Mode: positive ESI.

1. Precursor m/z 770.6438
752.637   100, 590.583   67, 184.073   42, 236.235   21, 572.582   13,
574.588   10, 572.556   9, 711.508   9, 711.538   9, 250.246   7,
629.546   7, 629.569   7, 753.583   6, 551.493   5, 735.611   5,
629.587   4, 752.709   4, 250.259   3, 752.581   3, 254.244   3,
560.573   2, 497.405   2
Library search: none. Formula: undetermined. Mass differences fit H2O to 752.637, C6H12O6 to 590.583. Observed at 7.8 min.

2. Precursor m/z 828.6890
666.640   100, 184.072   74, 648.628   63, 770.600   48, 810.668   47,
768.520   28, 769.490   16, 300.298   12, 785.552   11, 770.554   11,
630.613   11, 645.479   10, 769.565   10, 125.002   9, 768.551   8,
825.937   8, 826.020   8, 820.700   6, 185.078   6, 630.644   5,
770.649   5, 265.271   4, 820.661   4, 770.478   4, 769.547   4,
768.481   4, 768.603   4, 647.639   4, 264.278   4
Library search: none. Formula: undetermined. Mass differences fit C6H10O5 to 666.640, C6H12O6 to 648.628. Observed at 7.8 min.

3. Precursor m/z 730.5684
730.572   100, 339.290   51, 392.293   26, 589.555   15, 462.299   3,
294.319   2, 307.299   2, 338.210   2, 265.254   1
Tentatively the lipid PE O-36:2 (C41H80NO7P, [M+H]+). Estimated probability 0.55. Observed at 7.8 min.
Peak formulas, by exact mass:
  730.572 precursor
  589.555 C39H73O3+ (C2H8NO4P lost)
  462.299 C23H45NO6P+
  392.293 C20H43NO4P+
  339.290 C21H39O3+
  307.299 C21H39O+

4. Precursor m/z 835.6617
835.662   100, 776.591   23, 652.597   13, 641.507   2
Probably SM 42:2;O2, C47H93N2O6P, as [M+Na]+. Estimated probability 0.82. Observed at 7.8 min.
Peak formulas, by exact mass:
  835.662 precursor
  776.591 C44H84NNaO6P+ (C3H9N lost)

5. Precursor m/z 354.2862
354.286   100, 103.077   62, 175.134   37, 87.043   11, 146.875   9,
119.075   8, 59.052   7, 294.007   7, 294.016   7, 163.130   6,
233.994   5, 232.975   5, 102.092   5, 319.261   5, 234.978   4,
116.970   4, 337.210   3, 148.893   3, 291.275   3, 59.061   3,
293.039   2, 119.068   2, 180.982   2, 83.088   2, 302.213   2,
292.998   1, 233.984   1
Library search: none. Formula: undetermined. Small ions: 102.092 C5H12NO+, 87.043 C4H7O2+. Observed at 7.9 min.

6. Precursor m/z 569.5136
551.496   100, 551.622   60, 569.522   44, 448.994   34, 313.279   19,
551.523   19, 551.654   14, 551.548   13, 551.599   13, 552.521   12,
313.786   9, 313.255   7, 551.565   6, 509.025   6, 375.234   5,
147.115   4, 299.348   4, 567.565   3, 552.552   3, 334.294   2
The ion is C35H69O5+. This scan alone may not settle the call. Observed at 8.0 min.

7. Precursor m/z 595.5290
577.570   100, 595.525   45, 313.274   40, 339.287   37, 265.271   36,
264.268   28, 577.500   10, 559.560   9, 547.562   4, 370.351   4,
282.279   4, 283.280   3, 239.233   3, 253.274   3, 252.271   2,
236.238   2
Tentative composition C37H71O5+. Some main peaks are unassigned, so the spectrum may be mixed. Observed at 8.0 min.

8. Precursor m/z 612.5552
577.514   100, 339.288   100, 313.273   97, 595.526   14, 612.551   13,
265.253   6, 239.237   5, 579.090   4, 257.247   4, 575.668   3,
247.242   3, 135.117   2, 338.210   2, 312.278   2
The ion is C37H74NO5+. Class: Glycerolipids. Estimated probability 1.00. Observed at 8.0 min.
Peak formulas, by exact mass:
  612.551 precursor
  339.288 C21H39O3+
  313.273 C19H37O3+
  265.253 C18H33O+
  239.237 C16H31O+

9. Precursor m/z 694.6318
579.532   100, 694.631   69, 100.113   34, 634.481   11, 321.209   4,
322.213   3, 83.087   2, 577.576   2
Tentative composition C43H84NO5+. Estimated probability 0.70. Observed at 8.0 min.
Peak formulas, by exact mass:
  694.631 precursor
  579.532 C37H71O4+ (C6H13NO lost)
  100.113 C6H14N+

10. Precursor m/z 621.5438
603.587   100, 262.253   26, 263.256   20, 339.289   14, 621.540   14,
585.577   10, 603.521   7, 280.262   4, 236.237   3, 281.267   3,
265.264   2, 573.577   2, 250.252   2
Tentative composition C39H73O5+. Some main peaks are unassigned, so the spectrum may be mixed. Observed at 8.1 min.

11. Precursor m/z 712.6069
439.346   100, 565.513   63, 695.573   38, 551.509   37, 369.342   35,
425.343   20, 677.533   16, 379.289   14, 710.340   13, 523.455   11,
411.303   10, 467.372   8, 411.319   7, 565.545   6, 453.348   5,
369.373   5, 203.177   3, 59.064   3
Tentative composition C42H82NO7+. This scan alone may not settle the call. Observed at 8.2 min.

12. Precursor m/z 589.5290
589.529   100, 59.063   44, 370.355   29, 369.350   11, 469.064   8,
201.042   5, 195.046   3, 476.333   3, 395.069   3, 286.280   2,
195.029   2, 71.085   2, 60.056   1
The ion is C37H69N2O3+. Another ion of the same compound would help confirm this. Observed at 8.3 min.

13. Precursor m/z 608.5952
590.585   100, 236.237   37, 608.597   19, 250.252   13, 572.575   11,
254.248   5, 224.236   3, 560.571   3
Tentatively the lipid Cer 39:1;O2 (C39H77NO3, [M+H]+). Estimated probability 0.62. Observed at 8.3 min.
Peak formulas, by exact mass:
  608.597 precursor
  590.585 C39H76NO2+ (H2O lost)
  572.575 C39H74NO+ (2 H2O lost)
  254.248 C16H32NO+
  250.252 C17H32N+
  236.237 C16H30N+

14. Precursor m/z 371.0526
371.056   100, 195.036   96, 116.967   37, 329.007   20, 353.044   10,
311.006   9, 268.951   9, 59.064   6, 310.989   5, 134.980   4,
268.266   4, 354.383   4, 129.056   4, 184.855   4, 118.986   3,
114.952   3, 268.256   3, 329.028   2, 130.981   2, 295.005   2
Reads as metal adduct ion. Estimated probability 0.78. Observed at 8.4 min.

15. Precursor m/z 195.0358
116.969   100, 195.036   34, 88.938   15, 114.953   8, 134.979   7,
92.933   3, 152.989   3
Reads as inorganic or metal-containing ion. Estimated probability 0.80. Observed at 8.5 min.

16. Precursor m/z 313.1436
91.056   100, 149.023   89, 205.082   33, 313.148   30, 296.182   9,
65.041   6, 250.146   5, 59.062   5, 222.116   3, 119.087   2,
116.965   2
Tentative composition C19H21O4+. This scan alone may not settle the call. Observed at 8.5 min.

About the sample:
Species: Homo sapiens
Run details: method: positive mode QTOF; material: fasted plasma; clinical group: bipolar disorder (type I)
Project: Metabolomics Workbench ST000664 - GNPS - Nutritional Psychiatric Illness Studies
